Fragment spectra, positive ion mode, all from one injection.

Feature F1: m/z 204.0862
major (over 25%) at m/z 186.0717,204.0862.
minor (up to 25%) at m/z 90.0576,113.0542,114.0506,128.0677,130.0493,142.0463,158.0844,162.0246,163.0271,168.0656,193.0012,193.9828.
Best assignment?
Losses from the precursor: 2 H2O to 168.0656. Ion formula probably C8H14NO5+. Retention 0.3 min.

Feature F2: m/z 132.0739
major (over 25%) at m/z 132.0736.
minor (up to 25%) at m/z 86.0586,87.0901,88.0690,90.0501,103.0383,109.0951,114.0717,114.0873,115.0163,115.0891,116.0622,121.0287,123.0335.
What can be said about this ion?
Fragments with one fitting formula: 86.0586 C4H8NO+. No formula scored well. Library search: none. Retention 0.2 min.

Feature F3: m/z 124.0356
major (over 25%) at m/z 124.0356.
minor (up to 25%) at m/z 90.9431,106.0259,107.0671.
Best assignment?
Ion formula probably C4H7NNaO2+. This scan alone may not settle the call. Retention 0.3 min.

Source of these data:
Source: Homo sapiens
Mass spectrometer: maXis
Clinical group: healthy
Material: feces
Study: DrugMetabolism
MassIVE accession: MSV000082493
